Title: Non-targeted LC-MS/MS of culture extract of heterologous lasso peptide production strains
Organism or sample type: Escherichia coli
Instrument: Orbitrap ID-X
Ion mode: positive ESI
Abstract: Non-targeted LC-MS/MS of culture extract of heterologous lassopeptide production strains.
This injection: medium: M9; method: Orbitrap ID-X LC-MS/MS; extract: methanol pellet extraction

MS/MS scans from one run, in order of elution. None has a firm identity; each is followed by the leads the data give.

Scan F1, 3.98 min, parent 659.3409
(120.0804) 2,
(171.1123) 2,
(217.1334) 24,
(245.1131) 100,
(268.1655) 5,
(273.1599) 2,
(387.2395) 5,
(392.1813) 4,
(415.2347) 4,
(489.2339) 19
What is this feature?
Likely CC(NC(=O)C(N)C(C)C)C(=O)N1CCCC1C(=O)NC(Cc1ccccc1)C(=O)N1CCCC1C(=O)NC(CCC(=O)O)C(=O)O or a close isomer (C32H46N6O9, [M+H]+). Likely class: Carboxylic acids and derivatives.
Ranked candidates for C32H46N6O9 [M+H]+: CC(NC(=O)C(N)C(C)C)C(=O)N1CCCC1C(=O)NC(Cc1ccccc1)C(=O)N1CCCC1C(=O)NC(CCC(=O)O)C(=O)O (0.79) | none of these (0.21)
Peak assignments: 489.2339 C24H33N4O7+ | 415.2347 C22H31N4O4+ | 387.2395 C21H31N4O3+ | 268.1655 C13H22N3O3+ | 245.1131 C10H17N2O5+ | 217.1334 C13H17N2O+

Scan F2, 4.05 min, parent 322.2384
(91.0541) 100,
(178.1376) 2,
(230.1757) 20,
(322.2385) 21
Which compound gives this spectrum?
C19H32NO3+; most likely C19H31NO3 as [M+H]+. No structure assigned.
Peak assignments: 322.2385 precursor | 230.1757 C12H24NO3+ (loss of C7H8) | 91.0541 C7H7+

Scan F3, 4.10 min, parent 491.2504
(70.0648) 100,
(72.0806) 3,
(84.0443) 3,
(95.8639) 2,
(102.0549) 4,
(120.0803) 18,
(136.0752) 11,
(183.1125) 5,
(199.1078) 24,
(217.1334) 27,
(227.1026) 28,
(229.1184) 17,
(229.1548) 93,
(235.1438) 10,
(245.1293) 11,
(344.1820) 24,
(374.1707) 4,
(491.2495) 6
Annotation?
C24H35N4O7+; most likely C24H34N4O7 as [M+H]+. No structure assigned. Likely class: Polypeptides. A better scan would help confirm this.
Ranked candidates for C24H34N4O7 [M+H]+: CC(C)C(NC(=O)C(CCC(=O)O)NC(=O)C1CCCN1C(=O)C(N)Cc1ccccc1)C(=O)O (in silico) (0.18) | none of these (0.82)
Peak assignments: 491.2495 precursor | 344.1820 C15H26N3O6+ | 245.1293 C14H17N2O2+ | 235.1438 C13H19N2O2+ | 229.1548 C11H21N2O3+ | 229.1184 C10H17N2O4+ | 227.1026 C10H15N2O4+ | 217.1334 C13H17N2O+ | 199.1078 C9H15N2O3+ | 183.1125 C9H15N2O2+ | 136.0752 C8H10NO+ | 120.0803 C8H10N+ | 70.0648 C4H8N+

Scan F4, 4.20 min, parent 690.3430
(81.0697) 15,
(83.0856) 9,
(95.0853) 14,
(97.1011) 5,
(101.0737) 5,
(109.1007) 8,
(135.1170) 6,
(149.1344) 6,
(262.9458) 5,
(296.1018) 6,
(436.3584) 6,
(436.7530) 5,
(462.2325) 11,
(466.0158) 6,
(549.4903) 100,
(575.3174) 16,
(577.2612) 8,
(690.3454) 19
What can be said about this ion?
The ion is C30H49N7NaO10+. A better scan would help confirm this. Much of the strong signal is not assigned to this ion.

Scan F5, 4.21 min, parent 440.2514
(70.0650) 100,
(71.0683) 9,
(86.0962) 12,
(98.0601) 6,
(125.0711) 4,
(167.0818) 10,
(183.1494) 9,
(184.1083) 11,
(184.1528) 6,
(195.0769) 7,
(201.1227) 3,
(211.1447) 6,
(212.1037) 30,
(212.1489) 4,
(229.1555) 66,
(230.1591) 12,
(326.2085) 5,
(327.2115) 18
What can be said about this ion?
C20H34N5O6+; most likely C20H33N5O6 as [M+H]+. No structure assigned. Likely class: Polypeptides. A better scan would help confirm this.
Peak assignments: 229.1555 C11H21N2O3+ | 212.1037 C9H14N3O3+ | 211.1447 C11H19N2O2+ | 195.0769 C9H11N2O3+ | 184.1083 C8H14N3O2+ | 183.1494 C10H19N2O+ | 167.0818 C8H11N2O2+ | 98.0601 C5H8NO+ | 86.0962 C5H12N+ | 70.0650 C4H8N+

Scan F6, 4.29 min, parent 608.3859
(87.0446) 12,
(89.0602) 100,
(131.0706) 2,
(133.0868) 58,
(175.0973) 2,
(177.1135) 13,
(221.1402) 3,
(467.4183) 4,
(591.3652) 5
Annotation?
Ion formula probably C26H58NO14+. This ion alone may not settle the call.
Peak assignments: 89.0602 C4H9O2+ | 87.0446 C4H7O2+

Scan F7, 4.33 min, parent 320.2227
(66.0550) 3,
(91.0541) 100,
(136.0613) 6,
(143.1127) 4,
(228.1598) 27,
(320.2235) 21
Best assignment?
C19H30NO3+; most likely C19H29NO3 as [M+H]+. No structure assigned.
Peak assignments: 320.2235 precursor | 228.1598 C12H22NO3+ (loss of C7H8) | 91.0541 C7H7+

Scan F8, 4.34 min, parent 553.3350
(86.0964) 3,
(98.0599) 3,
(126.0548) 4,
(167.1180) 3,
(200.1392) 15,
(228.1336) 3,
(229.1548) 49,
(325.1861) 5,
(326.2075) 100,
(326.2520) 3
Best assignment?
[M+H]+ of C26H44N6O7; a weak lead is CCC(C)C(NC(=O)C(N)CC(N)=O)C(=O)N1CCCC1C(=O)N1CCCC1C(=O)NC(CC(C)C)C(=O)O or something close to it. Likely class: Polypeptides.
Ranked candidates for C26H44N6O7 [M+H]+: CCC(C)C(NC(=O)C(N)CC(N)=O)C(=O)N1CCCC1C(=O)N1CCCC1C(=O)NC(CC(C)C)C(=O)O (0.30) | CCC(C)C(NC(=O)C1CCCN1C(=O)C1CCCN1C(=O)C(NC(=O)C(N)CC(N)=O)C(C)CC)C(=O)O (in silico) (0.10) | none of these (0.60)
Peak assignments: 326.2075 C16H28N3O4+ | 325.1861 C15H25N4O4+ | 229.1548 C11H21N2O3+ | 200.1392 C9H18N3O2+
